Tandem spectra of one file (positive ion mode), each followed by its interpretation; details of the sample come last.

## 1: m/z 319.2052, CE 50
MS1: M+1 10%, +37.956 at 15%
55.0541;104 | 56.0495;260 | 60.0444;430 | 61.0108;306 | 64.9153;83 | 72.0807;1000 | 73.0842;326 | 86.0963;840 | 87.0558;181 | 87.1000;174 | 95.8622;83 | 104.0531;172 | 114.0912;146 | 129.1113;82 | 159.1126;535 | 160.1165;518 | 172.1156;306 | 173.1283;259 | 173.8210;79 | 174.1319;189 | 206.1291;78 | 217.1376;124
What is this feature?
Ion C14H28N3O5+, likely [M+H]+ of C14H27N3O5; structure open. What was isolated is the M+1 isotope of that ion. Confidence 0.90. It comes off at 315 s.

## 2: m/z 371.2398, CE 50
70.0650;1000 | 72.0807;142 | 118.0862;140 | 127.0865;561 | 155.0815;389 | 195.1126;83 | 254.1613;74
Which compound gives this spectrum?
Tentative formulas, best first: C16H31N6O4+ (97% of fragment height). Top candidate: [M+H]+ of C16H30N6O4. If C16H31N6O4+: fragments: 254.1613 C11H20N5O2+, 195.1126 C10H15N2O2+, 155.0815 C7H11N2O2+, 127.0865 C6H11N2O+, 118.0862 C5H12NO2+, 72.0807 C4H10N+, 70.0650 C4H8N+. The spectrum may be mixed. It comes off at 315 s.

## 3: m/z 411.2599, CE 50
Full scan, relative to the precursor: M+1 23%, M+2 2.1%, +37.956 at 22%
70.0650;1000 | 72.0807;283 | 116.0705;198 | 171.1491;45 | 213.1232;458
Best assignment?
Tentatively CC(C)C(N)C(=O)NC(C(=O)N1CCCC1C(=O)N1CCCC1C(=O)O)C(C)C or a related isomer (C20H34N4O5, [M+H]+). Likely class: Polypeptides. Confidence 0.56. It comes off at 317 s.
Annotated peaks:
  213.1232 = C10H17N2O3+ (loss of C10H18N2O2)
  171.1491 = C9H19N2O+
  116.0705 = C5H10NO2+
  72.0807 = C4H10N+
  70.0650 = C4H8N+
Possible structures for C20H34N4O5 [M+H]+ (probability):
  0.56 CC(C)C(N)C(=O)NC(C(=O)N1CCCC1C(=O)N1CCCC1C(=O)O)C(C)C
  0.44 none of these

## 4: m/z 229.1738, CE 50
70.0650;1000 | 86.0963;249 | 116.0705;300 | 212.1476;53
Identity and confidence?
The ion is C11H22N3O2+. What was isolated is the M+1 isotope of that ion. Confidence 0.95. The spectrum may be mixed. It comes off at 317 s.

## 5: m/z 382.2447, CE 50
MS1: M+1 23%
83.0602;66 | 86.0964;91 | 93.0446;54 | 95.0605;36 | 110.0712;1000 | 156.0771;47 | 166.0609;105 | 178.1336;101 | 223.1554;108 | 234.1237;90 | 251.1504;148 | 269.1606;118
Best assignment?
Tentatively CCC(C)C(N)C(=O)NC(Cc1cnc[nH]1)C(=O)NC(CC(C)C)C(=O)O or a related isomer (C18H31N5O4, [M+H]+). Likely class: Polypeptides. Confidence 0.53. It comes off at 317 s.
Annotated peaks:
  269.1606 = C12H21N4O3+ (loss of C6H11NO)
  251.1504 = C12H19N4O2+ (loss of C6H13NO2)
  234.1237 = C12H16N3O2+ (loss of C6H16N2O2)
  223.1554 = C11H19N4O+ (loss of C7H13NO3)
  178.1336 = C10H16N3+
  166.0609 = C7H8N3O2+
  156.0771 = C6H10N3O2+
  110.0712 = C5H8N3+
  93.0446 = C5H5N2+
  86.0964 = C5H12N+
  83.0602 = C4H7N2+
Possible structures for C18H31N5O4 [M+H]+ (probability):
  0.15 CC(C)CC(N)C(=O)NC(Cc1cnc[nH]1)C(=O)NC(CC(C)C)C(=O)O
  0.09 CCC(C)C(NC(=O)C(Cc1cnc[nH]1)NC(=O)C(N)CC(C)C)C(=O)O
  0.05 CCC(C)C(N)C(=O)NC(Cc1cnc[nH]1)C(=O)NC(CC(C)C)C(=O)O
  0.04 CCC(C)C(N)C(=O)NC(Cc1cnc[nH]1)C(=O)NC(C(=O)O)C(C)CC
  0.67 none of these

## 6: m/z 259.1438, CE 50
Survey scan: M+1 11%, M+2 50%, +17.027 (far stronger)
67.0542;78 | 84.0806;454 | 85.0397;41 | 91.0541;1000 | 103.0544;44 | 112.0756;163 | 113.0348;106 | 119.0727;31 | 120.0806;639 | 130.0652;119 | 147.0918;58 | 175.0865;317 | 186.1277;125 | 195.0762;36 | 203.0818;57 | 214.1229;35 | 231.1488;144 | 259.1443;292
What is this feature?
Ion C15H19N2O2+, likely [M+H]+ of C15H18N2O2; structure open. Likely class: Carboxylic acids and derivatives. Confidence 0.80. It comes off at 317 s.
Annotated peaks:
  259.1443 = C15H19N2O2+ precursor
  231.1488 = C14H19N2O+ (loss of CO)
  203.0818 = C11H11N2O2+ (loss of C4H8)
  186.1277 = C13H16N+ (loss of C2H3NO2)
  175.0865 = C10H11N2O+ (loss of C5H8O)
  147.0918 = C9H11N2+ (loss of C6H8O2)
  130.0652 = C9H8N+ (loss of C6H11NO2)
  120.0806 = C8H10N+ (loss of C7H9NO2)
  113.0348 = C4H5N2O2+ (loss of C11H14)
  112.0756 = C6H10NO+ (loss of C9H9NO)
  103.0544 = C8H7+ (loss of C7H12N2O2)
  91.0541 = C7H7+ (loss of C8H12N2O2)
  85.0397 = C3H5N2O+ (loss of C12H14O)
  84.0806 = C5H10N+ (loss of C10H9NO2)
  67.0542 = C5H7+ (loss of C10H12N2O2)

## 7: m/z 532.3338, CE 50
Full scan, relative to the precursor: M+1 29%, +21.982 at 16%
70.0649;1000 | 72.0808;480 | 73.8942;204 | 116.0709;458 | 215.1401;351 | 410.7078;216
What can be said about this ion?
Small ions: 116.0709 C5H10NO2+, 72.0808 C4H10N+, 70.0649 C4H8N+. Commonly read as 70.0649 (proline immonium), though other structures fit. It comes off at 317 s.

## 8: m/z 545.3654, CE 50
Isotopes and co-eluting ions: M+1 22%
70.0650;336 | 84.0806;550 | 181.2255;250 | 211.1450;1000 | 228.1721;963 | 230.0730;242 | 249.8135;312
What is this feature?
Small ions: 84.0806 C5H10N+, 70.0650 C4H8N+. Commonly read as 84.0806 (lysine or pipecolate immonium), 70.0650 (proline immonium), though other structures fit. Tentative formulas, best first: C23H54N4O8P+ (78% of fragment height); C27H54N4O3PS+ (78% of fragment height). It comes off at 317 s.

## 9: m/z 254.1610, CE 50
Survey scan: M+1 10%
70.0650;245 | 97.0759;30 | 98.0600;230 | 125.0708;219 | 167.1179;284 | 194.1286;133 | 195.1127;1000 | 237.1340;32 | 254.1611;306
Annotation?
Tentatively Verpacamide A, NC(N)=NCCCC1NC(=O)C2CCCN2C1=O or a related isomer (C11H19N5O2, [M+H]+). Likely class: Carboxylic acids and derivatives. Confidence 0.59. It comes off at 318 s.
Annotated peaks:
  254.1611 = C11H20N5O2+ precursor
  195.1127 = C10H15N2O2+ (loss of CH5N3)
  194.1286 = C10H16N3O+ (loss of CH4N2O)
  167.1179 = C9H15N2O+ (loss of C2H5N3O)
  125.0708 = C6H9N2O+ (loss of C5H11N3O)
  98.0600 = C5H8NO+ (loss of C6H12N4O)
  70.0650 = C4H8N+ (loss of C7H12N4O2)
Possible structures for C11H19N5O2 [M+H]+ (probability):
  0.59 Verpacamide A, NC(N)=NCCCC1NC(=O)C2CCCN2C1=O
  0.41 none of these

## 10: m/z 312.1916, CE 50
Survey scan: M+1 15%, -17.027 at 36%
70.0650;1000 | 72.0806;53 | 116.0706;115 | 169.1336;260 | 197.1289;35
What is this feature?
Tentatively Pro-Val-Pro, CC(C)C(NC(=O)C1CCCN1)C(=O)N1CCCC1C(=O)O or a related isomer (C15H25N3O4, [M+H]+). Likely class: Carboxylic acids and derivatives. Confidence 0.64. It comes off at 318 s.
Annotated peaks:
  169.1336 = C9H17N2O+ (loss of C6H9NO3)
  116.0706 = C5H10NO2+ (loss of C10H16N2O2)
  72.0806 = C4H10N+
  70.0650 = C4H8N+
Possible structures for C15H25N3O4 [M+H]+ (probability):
  0.64 Pro-Val-Pro, CC(C)C(NC(=O)C1CCCN1)C(=O)N1CCCC1C(=O)O
  0.06 Val-pro-pro, CC(C)C(N)C(=O)N1CCCC1C(=O)N1CCCC1C(=O)O
  0.30 none of these

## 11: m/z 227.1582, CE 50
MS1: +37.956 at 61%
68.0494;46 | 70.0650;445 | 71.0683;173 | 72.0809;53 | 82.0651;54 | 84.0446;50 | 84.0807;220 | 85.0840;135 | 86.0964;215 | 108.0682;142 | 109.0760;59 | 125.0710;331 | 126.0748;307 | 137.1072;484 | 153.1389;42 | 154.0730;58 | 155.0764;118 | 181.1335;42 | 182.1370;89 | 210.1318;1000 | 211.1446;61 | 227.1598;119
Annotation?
Ion C11H20N3O2+, likely [M+H]+ of C11H19N3O2; structure open. Likely class: Carboxylic acids and derivatives. What was isolated is the M+1 isotope of that ion. Confidence 0.77. It comes off at 318 s.

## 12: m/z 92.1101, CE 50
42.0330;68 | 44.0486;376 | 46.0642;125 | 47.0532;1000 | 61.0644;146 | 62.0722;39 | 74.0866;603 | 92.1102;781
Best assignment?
Mass differences fit C2H7N to 47.0532. It comes off at 318 s.

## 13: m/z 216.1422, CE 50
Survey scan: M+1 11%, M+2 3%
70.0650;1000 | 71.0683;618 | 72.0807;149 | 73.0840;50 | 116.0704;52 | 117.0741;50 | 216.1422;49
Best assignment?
Likely H-Pro-Val-OH, CC(C)C(NC(=O)C1CCCN1)C(=O)O or a close isomer (C10H18N2O3, [M+H]+). Likely class: Carboxylic acids and derivatives. What was isolated is the M+1 isotope of that ion. Confidence 0.73. It comes off at 319 s.

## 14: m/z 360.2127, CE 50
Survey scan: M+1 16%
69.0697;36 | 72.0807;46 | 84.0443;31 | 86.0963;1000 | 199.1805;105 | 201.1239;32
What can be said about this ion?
Ion C16H30N3O6+, likely [M+H]+ of C16H29N3O6; structure open. Confidence 0.97. It comes off at 319 s.
Annotated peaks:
  199.1805 = C11H23N2O+ (loss of C5H7NO5)
  86.0963 = C5H12N+
  72.0807 = C4H10N+
Possible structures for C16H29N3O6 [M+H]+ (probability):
  0.11 Ile-Ile-Asp, CCC(C)C(N)C(=O)NC(C(=O)NC(CC(=O)O)C(=O)O)C(C)CC
  0.09 Ile-Leu-Asp, CCC(C)C(N)C(=O)NC(CC(C)C)C(=O)NC(CC(=O)O)C(=O)O
  0.08 Leu-Ile-Asp, CCC(C)C(NC(=O)C(N)CC(C)C)C(=O)NC(CC(=O)O)C(=O)O
  0.06 Leu-Leu-Asp, CC(C)CC(N)C(=O)NC(CC(C)C)C(=O)NC(CC(=O)O)C(=O)O
  0.66 none of these

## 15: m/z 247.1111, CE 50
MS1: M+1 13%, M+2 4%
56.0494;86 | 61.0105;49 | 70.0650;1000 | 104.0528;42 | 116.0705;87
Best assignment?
Likely Methionylproline, CSCCC(N)C(=O)N1CCCC1C(=O)O or a close isomer (C10H18N2O3S, [M+H]+). Likely class: Carboxylic acids and derivatives. Confidence 0.73. It comes off at 320 s.
Annotated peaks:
  116.0705 = C5H10NO2+ (loss of C5H9NOS)
  104.0528 = C4H10NS+ (loss of C6H9NO3)
  70.0650 = C4H8N+ (loss of C6H11NO3S)
  61.0105 = C2H5S+ (loss of C8H14N2O3)
  56.0494 = C3H6N+ (loss of C7H13NO3S)
Possible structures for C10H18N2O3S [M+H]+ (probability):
  0.73 Methionylproline, CSCCC(N)C(=O)N1CCCC1C(=O)O
  0.04 Prolyl-Methionine, CSCCC(NC(=O)C1CCCN1)C(=O)O
  0.23 none of these

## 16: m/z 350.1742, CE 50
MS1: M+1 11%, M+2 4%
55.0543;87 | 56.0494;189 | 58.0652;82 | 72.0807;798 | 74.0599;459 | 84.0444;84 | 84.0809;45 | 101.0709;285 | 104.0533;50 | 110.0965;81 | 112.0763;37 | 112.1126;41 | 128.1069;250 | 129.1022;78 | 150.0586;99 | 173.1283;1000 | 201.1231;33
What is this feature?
Tentatively Thr-Val-Met, CSCCC(NC(=O)C(NC(=O)C(N)C(C)O)C(C)C)C(=O)O or a related isomer (C14H27N3O5S, [M+H]+). Confidence 0.68. It comes off at 320 s.
Annotated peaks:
  173.1283 = C8H17N2O2+ (loss of C6H11NO3S)
  150.0586 = C5H12NO2S+
  129.1022 = C6H13N2O+
  128.1069 = C7H14NO+
  112.1126 = C7H14N+
  110.0965 = C7H12N+
  104.0533 = C4H10NS+
  101.0709 = C4H9N2O+
  84.0809 = C5H10N+
  84.0444 = C4H6NO+
  74.0599 = C3H8NO+
  72.0807 = C4H10N+
  58.0652 = C3H8N+
  56.0494 = C3H6N+
  55.0543 = C4H7+
Possible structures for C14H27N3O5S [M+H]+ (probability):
  0.68 Thr-Val-Met, CSCCC(NC(=O)C(NC(=O)C(N)C(C)O)C(C)C)C(=O)O
  0.05 Val-Thr-Met, CSCCC(NC(=O)C(NC(=O)C(N)C(C)C)C(C)O)C(=O)O
  0.27 none of these

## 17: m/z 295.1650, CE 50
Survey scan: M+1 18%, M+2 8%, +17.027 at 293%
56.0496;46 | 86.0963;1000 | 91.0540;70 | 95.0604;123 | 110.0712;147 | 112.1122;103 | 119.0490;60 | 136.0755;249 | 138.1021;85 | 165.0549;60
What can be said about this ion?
Tentatively H-Tyr-Ile-OH, CCC(C)C(NC(=O)C(N)Cc1ccc(O)cc1)C(=O)O or a related isomer (C15H22N2O4, [M+H]+). Likely class: Carboxylic acids and derivatives. Confidence 0.57. It comes off at 320 s.
Annotated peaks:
  165.0549 = C9H9O3+ (loss of C6H14N2O)
  136.0755 = C8H10NO+ (loss of C7H13NO3)
  119.0490 = C8H7O+ (loss of C7H16N2O3)
  112.1122 = C7H14N+ (loss of C8H9NO4)
  95.0604 = C5H7N2+
  91.0540 = C7H7+
  86.0963 = C5H12N+
  56.0496 = C3H6N+
Possible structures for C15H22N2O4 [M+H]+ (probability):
  0.24 H-Tyr-Ile-OH, CCC(C)C(NC(=O)C(N)Cc1ccc(O)cc1)C(=O)O
  0.07 H-Tyr-Leu-OH, CC(C)CC(NC(=O)C(N)Cc1ccc(O)cc1)C(=O)O
  0.69 none of these

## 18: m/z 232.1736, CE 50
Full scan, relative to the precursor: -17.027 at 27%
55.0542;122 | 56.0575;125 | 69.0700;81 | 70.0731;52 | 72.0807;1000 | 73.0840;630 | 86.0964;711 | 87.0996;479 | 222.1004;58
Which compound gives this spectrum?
Tentatively ValylIsoleucine, CCC(C)C(NC(=O)C(N)C(C)C)C(=O)O or a related isomer (C11H22N2O3, [M+H]+). Likely class: Carboxylic acids and derivatives. What was isolated is the M+1 isotope of that ion. Confidence 0.51. It comes off at 320 s.

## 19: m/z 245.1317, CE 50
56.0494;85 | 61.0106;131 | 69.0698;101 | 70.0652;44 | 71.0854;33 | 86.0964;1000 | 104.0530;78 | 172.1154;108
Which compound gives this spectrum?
Ion C11H21N2O2S+, likely [M+H]+ of C11H20N2O2S; structure open. Confidence 0.85. The spectrum may be mixed. It comes off at 320 s.
Annotated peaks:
  172.1154 = C9H18NS+ (loss of C2H3NO2)
  104.0530 = C4H10NS+ (loss of C7H11NO2)
  86.0964 = C5H12N+ (loss of C6H9NO2S)
  70.0652 = C4H8N+ (loss of C7H13NO2S)
  69.0698 = C5H9+ (loss of C6H12N2O2S)
  61.0106 = C2H5S+ (loss of C9H16N2O2)
  56.0494 = C3H6N+ (loss of C8H15NO2S)
Possible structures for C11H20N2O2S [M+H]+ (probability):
  0.08 3-butan-2-yl-6-(2-methylsulfanylethyl)piperazine-2,5-dione, CCC(C)C1NC(=O)C(CCSC)NC1=O (in silico)
  0.05 cyclo(L-leucyl-methionyl), CSCCC1NC(=O)C(CC(C)C)NC1=O
  0.87 none of these

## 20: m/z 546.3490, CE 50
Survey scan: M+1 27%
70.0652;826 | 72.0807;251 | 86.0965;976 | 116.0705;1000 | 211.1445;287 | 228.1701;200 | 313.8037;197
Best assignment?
Small ions: 116.0705 C5H10NO2+, 86.0965 C5H12N+, 72.0807 C4H10N+, 70.0652 C4H8N+. Commonly read as 86.0965 (leucine or isoleucine immonium), 70.0652 (proline immonium), though other structures fit. It comes off at 321 s.

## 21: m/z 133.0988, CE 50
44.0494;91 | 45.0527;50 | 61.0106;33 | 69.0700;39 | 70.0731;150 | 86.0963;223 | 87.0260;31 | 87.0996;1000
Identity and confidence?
Small ions: 86.0963 C5H12N+, 44.0494 C2H6N+. Commonly read as 86.0963 (leucine or isoleucine immonium), though other structures fit. The spectrum may be mixed. It comes off at 321 s.

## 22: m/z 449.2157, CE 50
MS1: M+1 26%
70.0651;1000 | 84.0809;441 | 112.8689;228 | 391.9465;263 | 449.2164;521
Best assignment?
Tentatively CC(C)C(N)C(=O)NC(C(=O)N1CCCC1C(=O)N1CCCC1C(=O)O)C(C)C or a related isomer (C20H34N4O5, [M+K]+). Likely class: Polypeptides. Another ion of the same compound would help confirm this. Confidence 0.70. It comes off at 322 s.
Annotated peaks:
  449.2164 = C20H34KN4O5+ precursor
  84.0809 = C5H10N+
  70.0651 = C4H8N+

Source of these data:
Species: Escherichia coli
Acquired on: Thermo Orbitrap Exploris 240
Dose: 4x MIC
Time: 2 h
Strain: clinical isolate
Material: culture supernatant
Dataset: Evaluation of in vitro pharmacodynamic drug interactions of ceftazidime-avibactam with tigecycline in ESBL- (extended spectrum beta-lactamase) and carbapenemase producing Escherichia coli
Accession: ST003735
